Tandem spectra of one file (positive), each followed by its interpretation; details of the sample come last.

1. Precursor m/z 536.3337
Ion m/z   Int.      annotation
184.0721  999       C5H15NO4P+
518.3221  282       C26H49NO7P+ (loss of H2O)
104.1067  216       C5H14NO+
519.3261  99
185.0752  72
86.0989   53
500.3079  47
125.0004  36
199.0459  22
C26H51NO8P+; most likely C26H50NO8P as [M+H]+. No structure assigned. Eluted at 320 s.

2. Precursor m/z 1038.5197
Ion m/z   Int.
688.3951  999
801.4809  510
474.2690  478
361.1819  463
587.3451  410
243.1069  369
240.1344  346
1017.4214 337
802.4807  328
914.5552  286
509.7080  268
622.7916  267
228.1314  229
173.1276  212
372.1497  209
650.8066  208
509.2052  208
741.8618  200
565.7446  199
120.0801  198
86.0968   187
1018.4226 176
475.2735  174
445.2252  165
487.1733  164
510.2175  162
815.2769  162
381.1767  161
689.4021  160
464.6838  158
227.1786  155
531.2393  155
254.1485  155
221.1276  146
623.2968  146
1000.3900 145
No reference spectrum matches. Formula: undetermined. Small ions: 120.0801 C8H10N+, 86.0968 C5H12N+. Eluted at 332 s.

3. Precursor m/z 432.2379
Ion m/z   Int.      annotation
119.0862  999       C9H11+
135.0806  541       C9H11O+
107.0828  113
129.0779  76
204.9601  73
147.0691  72
249.9620  70
299.1180  68
307.9798  68
159.1517  67
87.0418   66
105.0697  66        C8H9+
279.0222  66
397.3121  65
195.0526  64
429.3638  64
173.1263  63
155.0903  62
143.1147  60
387.1887  60
143.0879  60
238.9758  60
135.1483  58
112.0472  57
201.1659  57
284.8917  57
213.1261  55        C15H17O+
429.3061  55
120.0852  54
145.1131  54
337.2770  54
270.9372  54
426.0739  54
241.1583  52        C17H21O+
330.0170  52
202.9360  51
Composition C24H34NO6+; not identified further. A better scan would help confirm this. Eluted at 345 s.

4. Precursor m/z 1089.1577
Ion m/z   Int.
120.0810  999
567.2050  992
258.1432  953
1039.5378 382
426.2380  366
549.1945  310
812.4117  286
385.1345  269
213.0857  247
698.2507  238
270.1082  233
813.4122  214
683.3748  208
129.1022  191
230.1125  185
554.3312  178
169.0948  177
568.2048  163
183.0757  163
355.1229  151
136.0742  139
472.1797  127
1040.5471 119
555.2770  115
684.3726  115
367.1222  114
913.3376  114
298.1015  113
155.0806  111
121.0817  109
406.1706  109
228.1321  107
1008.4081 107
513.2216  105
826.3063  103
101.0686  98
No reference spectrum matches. Formula: undetermined. Small ions: 129.1022 C6H13N2O+, 120.0810 C8H10N+. Eluted at 345 s.

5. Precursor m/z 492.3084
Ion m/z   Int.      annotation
184.0732  999       C5H15NO4P+
146.9811  193
285.2434  162       C17H33O3+
104.1069  130       C5H14NO+
95.0850   118       C7H11+
431.2155  98
286.2382  93        C16H32NO3+
185.0784  89
492.3054  87        C24H47NO7P+ precursor
309.2355  66
217.0211  61
140.0679  60
139.8858  59
453.0529  57
431.1189  56
278.9325  56
216.9366  53
266.9580  52
444.1477  51
317.2425  50
432.2051  50
347.0674  49
240.9133  47
252.8714  47
244.8968  47
387.0126  45
184.1278  44
194.8989  44
317.1987  44
Tentatively the lipid LPC 16:2 (C24H46NO7P, [M+H]+). Eluted at 348 s.

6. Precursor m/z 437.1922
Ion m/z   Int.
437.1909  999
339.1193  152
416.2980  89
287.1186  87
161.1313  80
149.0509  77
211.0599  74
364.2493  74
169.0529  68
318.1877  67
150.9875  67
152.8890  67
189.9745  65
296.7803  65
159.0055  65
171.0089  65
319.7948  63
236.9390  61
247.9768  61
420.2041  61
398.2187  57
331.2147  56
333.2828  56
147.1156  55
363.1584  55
Tentative composition C24H30NaO6+. A better scan would help confirm this. Eluted at 358 s.

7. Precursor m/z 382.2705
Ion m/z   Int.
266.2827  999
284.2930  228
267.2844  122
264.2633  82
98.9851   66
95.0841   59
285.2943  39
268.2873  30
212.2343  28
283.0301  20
Composition C18H41NO5P+; not identified further. Eluted at 359 s.

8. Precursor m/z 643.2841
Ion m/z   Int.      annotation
283.0183  999       C6H13NaO9P+
361.2718  206
643.2814  120       C29H49NaO12P+ precursor
284.0213  109
362.2702  69
337.2728  63        C21H37O3+
203.0501  56
129.0542  41        C6H9O3+
265.0066  39
363.2793  33
117.0683  32
147.1152  31
203.1785  31
163.1400  30
188.0930  29
383.2538  28
385.2766  26
189.1655  26
463.2206  24
95.0868   24
119.0870  23
301.0253  22
201.1558  21
Probably LPI 20:4, C29H49O12P, as [M+Na]+. Eluted at 364 s.

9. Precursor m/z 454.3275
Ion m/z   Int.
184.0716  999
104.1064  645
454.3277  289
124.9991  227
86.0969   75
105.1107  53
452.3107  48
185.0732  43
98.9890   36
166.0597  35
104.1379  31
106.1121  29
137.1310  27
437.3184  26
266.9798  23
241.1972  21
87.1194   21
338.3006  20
Composition C22H49NO6P+; not identified further. Eluted at 365 s.

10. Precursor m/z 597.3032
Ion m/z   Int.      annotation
337.2724  999       C21H37O3+
338.2744  247
155.0093  147       C3H8O5P+
261.0344  77
263.2356  77        C18H31O+
98.9846   51        H4O4P+
173.0212  49        C3H10O6P+
245.2245  44        C18H29+
335.0692  44
339.2803  30
121.1004  28
95.0879   28
93.0715   27
109.1007  26
123.1154  25
149.1325  24
163.1446  21
Tentatively the lipid LPI 18:2 (C27H49O12P, [M+H]+). Eluted at 369 s.

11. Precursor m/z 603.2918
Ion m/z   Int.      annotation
155.0099  999       C3H8O5P+
269.2253  346       C20H29+
287.2356  332       C20H31O+
203.1779  318       C15H23+
133.1007  275       C10H13+
119.0846  230       C9H11+
98.9843   200       H4O4P+
171.1152  192
361.2731  189       C23H37O3+
175.1466  174       C13H19+
185.1319  166       C14H17+
189.1628  166       C14H21+
121.0992  156
131.0859  127       C10H11+
147.1153  124
107.0855  110       C8H11+
135.1175  110       C10H15+
143.0856  110       C11H11+
157.0986  105
201.1617  103
161.1332  98
270.2310  98
159.1166  96        C12H15+
105.0694  88        C8H9+
137.0978  82
145.1013  81        C11H13+
243.0244  78        C6H12O8P+
288.2379  75
161.0950  73        C11H13O+
187.1478  72        C14H19+
109.1005  72        C8H13+
149.0966  70        C10H13O+
362.2707  67
173.1310  64        C13H17+
209.0193  63        C6H10O6P+
245.2267  61        C18H29+
Tentative composition C29H48O11P+. Eluted at 370 s.

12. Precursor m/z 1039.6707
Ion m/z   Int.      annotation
184.0724  999       C5H15NO4P+
520.3383  485
521.3424  120
1039.6718 100       C52H101N2O14P2+ precursor
185.0749  48
522.3453  22
502.3288  22
Tentative composition C52H101N2O14P2+. Class: Glycerophospholipids. Eluted at 374 s.

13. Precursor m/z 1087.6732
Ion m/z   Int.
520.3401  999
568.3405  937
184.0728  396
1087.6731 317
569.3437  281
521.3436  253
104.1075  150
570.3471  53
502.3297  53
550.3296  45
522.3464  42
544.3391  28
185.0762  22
Composition C56H101N2O14P2+; not identified further. A better scan would help confirm this. Some main peaks are unassigned, so the spectrum may be mixed. Eluted at 379 s.

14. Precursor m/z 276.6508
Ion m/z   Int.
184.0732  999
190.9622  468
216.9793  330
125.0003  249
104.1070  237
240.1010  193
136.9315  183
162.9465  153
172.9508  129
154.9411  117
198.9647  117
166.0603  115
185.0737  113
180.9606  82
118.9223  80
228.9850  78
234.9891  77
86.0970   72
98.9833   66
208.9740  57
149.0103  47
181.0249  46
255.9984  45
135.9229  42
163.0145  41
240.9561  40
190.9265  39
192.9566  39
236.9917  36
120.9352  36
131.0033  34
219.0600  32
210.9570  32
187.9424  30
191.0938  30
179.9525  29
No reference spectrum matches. Formula: undetermined. Eluted at 385 s.

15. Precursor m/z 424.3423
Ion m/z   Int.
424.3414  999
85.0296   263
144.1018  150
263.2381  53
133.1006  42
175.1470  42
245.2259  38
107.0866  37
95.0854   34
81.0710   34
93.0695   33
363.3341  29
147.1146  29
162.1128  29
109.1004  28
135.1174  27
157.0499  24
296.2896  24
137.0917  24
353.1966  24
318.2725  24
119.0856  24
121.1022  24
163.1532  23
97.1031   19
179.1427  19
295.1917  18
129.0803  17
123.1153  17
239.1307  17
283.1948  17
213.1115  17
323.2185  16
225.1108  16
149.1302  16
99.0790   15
Tentative composition C25H46NO4+. A better scan would help confirm this. Eluted at 387 s.

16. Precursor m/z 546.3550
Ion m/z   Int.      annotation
184.0723  999       C5H15NO4P+
104.1072  178       C5H14NO+
339.2888  138       C21H39O3+
146.9815  130
546.3549  129       C28H53NO7P+ precursor
485.2620  99
185.0752  63
124.9995  43        C2H6O4P+
528.3445  39
340.2910  36
486.2663  31
544.3338  25
258.1096  22
Probably LPC 20:3, C28H52NO7P, as [M+H]+. Eluted at 395 s.

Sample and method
Organism or sample type: Mus musculus
MS platform: impact
Study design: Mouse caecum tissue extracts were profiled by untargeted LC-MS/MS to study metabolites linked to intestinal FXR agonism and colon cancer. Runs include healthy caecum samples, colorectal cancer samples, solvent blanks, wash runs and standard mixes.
Extract: methanol-water (1:1)
Method: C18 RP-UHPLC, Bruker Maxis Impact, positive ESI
Health: colorectal cancer
Material: caecum tissue
Study: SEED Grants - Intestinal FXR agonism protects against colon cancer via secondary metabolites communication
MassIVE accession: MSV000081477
